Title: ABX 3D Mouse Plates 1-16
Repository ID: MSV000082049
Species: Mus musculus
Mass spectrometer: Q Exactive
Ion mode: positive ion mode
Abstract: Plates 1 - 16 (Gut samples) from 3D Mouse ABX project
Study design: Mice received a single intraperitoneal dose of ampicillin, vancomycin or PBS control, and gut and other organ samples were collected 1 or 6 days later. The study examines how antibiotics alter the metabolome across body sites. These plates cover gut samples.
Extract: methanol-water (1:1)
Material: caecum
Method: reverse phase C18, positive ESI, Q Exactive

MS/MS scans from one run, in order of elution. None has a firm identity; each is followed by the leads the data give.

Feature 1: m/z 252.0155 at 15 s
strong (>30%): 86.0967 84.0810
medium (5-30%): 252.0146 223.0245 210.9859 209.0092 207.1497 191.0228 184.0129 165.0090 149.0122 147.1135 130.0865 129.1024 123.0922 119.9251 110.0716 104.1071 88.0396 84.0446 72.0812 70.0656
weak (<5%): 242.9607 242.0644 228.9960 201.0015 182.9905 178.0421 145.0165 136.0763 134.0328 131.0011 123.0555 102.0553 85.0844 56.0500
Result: Precursor loses HNCO to 209.0092. Fragments with one fitting formula: 84.0446 C4H6NO+.

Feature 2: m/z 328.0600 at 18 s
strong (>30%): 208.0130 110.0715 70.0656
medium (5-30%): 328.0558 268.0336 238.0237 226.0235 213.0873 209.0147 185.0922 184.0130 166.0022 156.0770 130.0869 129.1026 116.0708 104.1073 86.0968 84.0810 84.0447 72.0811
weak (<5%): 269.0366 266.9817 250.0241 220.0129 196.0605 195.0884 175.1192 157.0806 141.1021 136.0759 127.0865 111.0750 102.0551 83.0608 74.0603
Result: Fragments with one fitting formula: 156.0770 C6H10N3O2+, 130.0869 C6H12NO2+, 116.0708 C5H10NO2+, 110.0715 C5H8N3+, 104.1073 C5H14NO+, 86.0968 C5H12N+, 84.0810 C5H10N+, 84.0447 C4H6NO+, 72.0811 C4H10N+, 70.0656 C4H8N+. Often a marker: 110.0715 (histidine immonium), 84.0810 (lysine or pipecolate immonium), 70.0656 (proline immonium); isomers are possible.

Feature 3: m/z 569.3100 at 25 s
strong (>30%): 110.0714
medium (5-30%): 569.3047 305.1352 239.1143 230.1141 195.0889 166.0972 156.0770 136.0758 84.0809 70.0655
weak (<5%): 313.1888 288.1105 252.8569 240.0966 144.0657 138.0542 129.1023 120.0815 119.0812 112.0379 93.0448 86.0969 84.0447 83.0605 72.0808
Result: Fragments with one fitting formula: 166.0972 C8H12N3O+, 156.0770 C6H10N3O2+, 136.0758 C8H10NO+, 110.0714 C5H8N3+, 84.0809 C5H10N+, 70.0655 C4H8N+. Often a marker: 110.0714 (histidine immonium), 70.0655 (proline immonium); isomers are possible.

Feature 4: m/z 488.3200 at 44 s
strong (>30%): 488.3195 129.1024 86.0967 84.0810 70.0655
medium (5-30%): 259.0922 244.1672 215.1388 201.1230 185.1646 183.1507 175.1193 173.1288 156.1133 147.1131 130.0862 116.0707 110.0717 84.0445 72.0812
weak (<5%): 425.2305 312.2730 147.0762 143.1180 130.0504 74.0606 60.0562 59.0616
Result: Fragments with one fitting formula: 173.1288 C8H17N2O2+, 156.1133 C7H14N3O+, 147.1131 C6H15N2O2+, 129.1024 C6H13N2O+, 116.0707 C5H10NO2+, 86.0967 C5H12N+, 84.0810 C5H10N+, 84.0445 C4H6NO+, 72.0812 C4H10N+, 70.0655 C4H8N+. Often a marker: 86.0967 (leucine or isoleucine immonium), 84.0810 (lysine or pipecolate immonium), 84.0445 (glutamate or glutamine fragment); isomers are possible.

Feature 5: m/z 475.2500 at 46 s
strong (>30%): 187.1451 [C9H19N2O2+] 129.1021 [C6H13N2O+] 86.0966 [C5H12N+] 84.0814 [C5H10N+] 72.0812 [C4H10N+]
medium (5-30%): 396.1407 268.2286 [C16H30NO2+] 260.1980 [C12H26N3O3+] 229.1196 215.1400 [C10H19N2O3+] 201.1236 [C9H17N2O3+] 185.1653 [C10H21N2O+] 183.1138 [C9H15N2O2+] 171.1148 147.1135 [C6H15N2O2+] 130.0869 [C6H12NO2+] 102.0553 [C4H8NO2+] 101.0712 [C4H9N2O+] 84.0769 74.0604 [C3H8NO+] 70.0657 [C4H8N+]
weak (<5%): 55.0276
Result: Best ion formula, uncertain: C19H35N6O8+. Another ion of the same compound would help confirm this. Confidence 0.60.

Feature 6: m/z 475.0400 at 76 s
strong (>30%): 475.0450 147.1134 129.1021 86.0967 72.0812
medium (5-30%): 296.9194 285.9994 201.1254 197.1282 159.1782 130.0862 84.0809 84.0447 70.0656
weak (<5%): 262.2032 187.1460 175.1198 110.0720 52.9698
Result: Fragments with one fitting formula: 147.1134 C6H15N2O2+, 86.0967 C5H12N+, 84.0809 C5H10N+, 84.0447 C4H6NO+, 72.0812 C4H10N+, 70.0656 C4H8N+. Often a marker: 86.0967 (leucine or isoleucine immonium), 84.0809 (lysine or pipecolate immonium), 70.0656 (proline immonium); isomers are possible.

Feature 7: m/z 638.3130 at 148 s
strong (>30%): 202.0823 120.0810 [C8H10N+] 86.0966 [C5H12N+] 72.0810 [C4H10N+] 70.0655 [C4H8N+]
medium (5-30%): 473.2357 456.2113 374.1665 301.1518 272.1721 [C11H22N5O3+] 242.1127 229.1189 224.1048 [C13H15NNaO+] 214.1185 [C9H16N3O3+] 201.1241 [C9H17N2O3+] 199.1807 [C11H23N2O+] 186.1243 [C8H16N3O2+] 175.1201 173.0926 [C7H13N2O3+] 171.1132 [C8H15N2O2+] 171.0763 [C7H11N2O3+] 155.0816 [C7H11N2O2+] 145.0969 [C6H13N2O2+] 136.0759 [C8H10NO+] 129.1024 [C6H13N2O+] 110.0714 [C5H8N3+] 102.0549 [C4H8NO2+] 101.0711 [C4H9N2O+] 100.0760 [C5H10NO+] 87.0554 [C3H7N2O+] 84.0810 [C5H10N+] 84.0445 [C4H6NO+] 74.0604 [C3H8NO+] 60.0447 [C2H6NO+]
weak (<5%): 187.0725 116.0705 [C5H10NO2+]
Result: Ion C26H45N7NaO10+, likely [M+Na]+ of C26H45N7O10; structure open. Another ion of the same compound would help confirm this. Confidence 0.82.

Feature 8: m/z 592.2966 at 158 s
strong (>30%): 217.0824 [C8H13N2O5+] 86.0966 [C5H12N+] 72.0812 [C4H10N+]
medium (5-30%): 261.0901 242.1140 [C10H16N3O4+] 227.1753 [C12H23N2O2+] 201.1240 [C9H17N2O3+] 199.1806 [C11H23N2O+] 189.0871 [C7H13N2O4+] 187.1443 [C9H19N2O2+] 187.1080 [C8H15N2O3+] 171.1497 [C9H19N2O+] 155.0816 [C7H11N2O2+] 154.0498 [C7H8NO3+] 150.0585 136.0760 [C8H10NO+] 132.1022 [C6H14NO2+] 129.1025 [C6H13N2O+] 127.0871 [C6H11N2O+] 120.0808 [C8H10N+] 110.0713 [C5H8N3+] 104.0530 102.0552 [C4H8NO2+] 101.0711 [C4H9N2O+] 84.0809 [C5H10N+] 84.0448 [C4H6NO+] 74.0604 [C3H8NO+] 70.0655 [C4H8N+] 60.0449 [C2H6NO+]
weak (<5%): 366.1349 314.2069 199.0713 [C8H11N2O4+] 175.1198 [C6H15N4O2+] 171.0764 [C7H11N2O3+] 130.0863 [C6H12NO2+] 87.0999
Result: Best ion formula, uncertain: C26H43N5NaO9+. Another ion of the same compound would help confirm this. Confidence 0.84.

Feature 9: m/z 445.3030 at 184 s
strong (>30%): 129.1024 [C6H13N2O+] 120.0809 [C8H10N+] 86.0966 [C5H12N+] 84.0810 [C5H10N+] 72.0812 [C4H10N+]
medium (5-30%): 231.1711 [C11H23N2O3+] 227.1765 [C12H23N2O2+] 215.1396 [C10H19N2O3+] 199.1810 [C11H23N2O+] 191.1178 [C11H15N2O+] 187.1446 [C9H19N2O2+] 173.1286 [C8H17N2O2+] 136.0760 [C8H10NO+] 132.1021 [C6H14NO2+] 130.0862 [C6H12NO2+] 110.0714 [C5H8N3+] 102.0552 [C4H8NO2+] 101.0712 [C4H9N2O+] 88.0394 [C3H6NO2+] 84.0446 [C4H6NO+] 74.0605 [C3H8NO+] 70.0655 [C4H8N+] 56.0500 [C3H6N+]
weak (<5%): 245.1864 219.1337 201.1238 [C9H17N2O3+] 187.1083 185.1654 171.1126 147.1125 [C6H15N2O2+] 143.1182 129.0661 87.0999 69.0704 60.0448 55.0547
Result: Ion C21H41N4O6+, likely [M+H]+ of C21H40N4O6; structure open. Confidence 0.90.

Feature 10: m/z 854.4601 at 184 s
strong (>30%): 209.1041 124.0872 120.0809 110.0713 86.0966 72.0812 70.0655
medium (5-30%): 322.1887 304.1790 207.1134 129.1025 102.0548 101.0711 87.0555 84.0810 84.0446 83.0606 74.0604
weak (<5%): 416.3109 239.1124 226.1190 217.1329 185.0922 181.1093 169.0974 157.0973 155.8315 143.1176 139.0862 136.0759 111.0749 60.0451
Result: Fragments with one fitting formula: 129.1025 C6H13N2O+, 124.0872 C6H10N3+, 120.0809 C8H10N+, 110.0713 C5H8N3+, 102.0548 C4H8NO2+, 101.0711 C4H9N2O+, 87.0555 C3H7N2O+, 86.0966 C5H12N+, 84.0810 C5H10N+, 84.0446 C4H6NO+, 83.0606 C4H7N2+, 74.0604 C3H8NO+, 72.0812 C4H10N+, 70.0655 C4H8N+. Often a marker: 120.0809 (phenylalanine immonium), 110.0713 (histidine immonium), 86.0966 (leucine or isoleucine immonium); isomers are possible.

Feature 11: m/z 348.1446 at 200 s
strong (>30%): 295.0969 [C18H15O4+] 267.1019 [C17H15O3+] 86.0968
medium (5-30%): 296.1028 268.7266 120.0811 72.0811 70.0655
Result: Ion formula C18H22NO6+; adduct and structure open. A better scan would help confirm this. Confidence 0.97.

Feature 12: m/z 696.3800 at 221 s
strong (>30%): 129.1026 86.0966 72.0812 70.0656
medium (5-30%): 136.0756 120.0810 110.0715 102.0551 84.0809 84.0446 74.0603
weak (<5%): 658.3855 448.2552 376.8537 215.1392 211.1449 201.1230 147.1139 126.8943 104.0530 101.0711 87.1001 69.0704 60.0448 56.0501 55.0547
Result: Fragments with one fitting formula: 129.1026 C6H13N2O+, 120.0810 C8H10N+, 110.0715 C5H8N3+, 102.0551 C4H8NO2+, 86.0966 C5H12N+, 84.0809 C5H10N+, 84.0446 C4H6NO+, 74.0603 C3H8NO+, 72.0812 C4H10N+, 70.0656 C4H8N+. Often a marker: 120.0810 (phenylalanine immonium), 86.0966 (leucine or isoleucine immonium), 84.0809 (lysine or pipecolate immonium); isomers are possible.

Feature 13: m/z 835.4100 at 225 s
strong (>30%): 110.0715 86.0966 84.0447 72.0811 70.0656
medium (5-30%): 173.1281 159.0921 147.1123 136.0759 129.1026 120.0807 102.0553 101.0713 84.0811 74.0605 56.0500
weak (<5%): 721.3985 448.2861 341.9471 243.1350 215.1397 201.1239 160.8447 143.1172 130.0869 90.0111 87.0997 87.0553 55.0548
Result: Fragments with one fitting formula: 159.0921 C10H11N2+, 147.1123 C6H15N2O2+, 136.0759 C8H10NO+, 129.1026 C6H13N2O+, 120.0807 C8H10N+, 110.0715 C5H8N3+, 102.0553 C4H8NO2+, 101.0713 C4H9N2O+, 86.0966 C5H12N+, 84.0811 C5H10N+, 84.0447 C4H6NO+, 74.0605 C3H8NO+, 72.0811 C4H10N+, 70.0656 C4H8N+, 56.0500 C3H6N+. Often a marker: 136.0759 (tyrosine immonium), 110.0715 (histidine immonium), 86.0966 (leucine or isoleucine immonium); isomers are possible.

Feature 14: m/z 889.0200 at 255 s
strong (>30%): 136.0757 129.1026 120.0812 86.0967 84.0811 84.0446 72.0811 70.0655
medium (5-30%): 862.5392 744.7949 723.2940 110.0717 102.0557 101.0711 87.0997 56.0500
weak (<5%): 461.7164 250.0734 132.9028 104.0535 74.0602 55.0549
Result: Fragments with one fitting formula: 129.1026 C6H13N2O+, 120.0812 C8H10N+, 102.0557 C4H8NO2+, 101.0711 C4H9N2O+, 86.0967 C5H12N+, 84.0811 C5H10N+, 84.0446 C4H6NO+, 72.0811 C4H10N+, 70.0655 C4H8N+, 56.0500 C3H6N+. Often a marker: 120.0812 (phenylalanine immonium), 86.0967 (leucine or isoleucine immonium), 84.0811 (lysine or pipecolate immonium); isomers are possible.

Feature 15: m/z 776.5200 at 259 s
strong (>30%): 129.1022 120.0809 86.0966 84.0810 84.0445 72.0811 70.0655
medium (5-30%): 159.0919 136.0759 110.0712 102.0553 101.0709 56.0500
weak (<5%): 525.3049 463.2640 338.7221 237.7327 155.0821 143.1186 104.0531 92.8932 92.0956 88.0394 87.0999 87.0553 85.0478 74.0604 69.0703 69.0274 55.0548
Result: Fragments with one fitting formula: 159.0919 C10H11N2+, 136.0759 C8H10NO+, 120.0809 C8H10N+, 110.0712 C5H8N3+, 102.0553 C4H8NO2+, 101.0709 C4H9N2O+, 86.0966 C5H12N+, 84.0810 C5H10N+, 84.0445 C4H6NO+, 72.0811 C4H10N+, 70.0655 C4H8N+, 56.0500 C3H6N+. Often a marker: 136.0759 (tyrosine immonium), 120.0809 (phenylalanine immonium), 86.0966 (leucine or isoleucine immonium); isomers are possible.

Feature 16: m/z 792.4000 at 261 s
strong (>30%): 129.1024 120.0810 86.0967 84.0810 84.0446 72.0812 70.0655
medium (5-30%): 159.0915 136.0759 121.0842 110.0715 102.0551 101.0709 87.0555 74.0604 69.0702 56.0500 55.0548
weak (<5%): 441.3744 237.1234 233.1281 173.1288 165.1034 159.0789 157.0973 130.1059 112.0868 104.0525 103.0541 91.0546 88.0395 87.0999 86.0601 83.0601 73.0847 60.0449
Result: Fragments with one fitting formula: 159.0915 C10H11N2+, 136.0759 C8H10NO+, 129.1024 C6H13N2O+, 120.0810 C8H10N+, 110.0715 C5H8N3+, 102.0551 C4H8NO2+, 101.0709 C4H9N2O+, 87.0555 C3H7N2O+, 86.0967 C5H12N+, 84.0810 C5H10N+, 84.0446 C4H6NO+, 74.0604 C3H8NO+, 72.0812 C4H10N+, 70.0655 C4H8N+, 69.0702 C5H9+, 56.0500 C3H6N+, 55.0548 C4H7+. Often a marker: 136.0759 (tyrosine immonium), 120.0810 (phenylalanine immonium), 86.0967 (leucine or isoleucine immonium); isomers are possible.
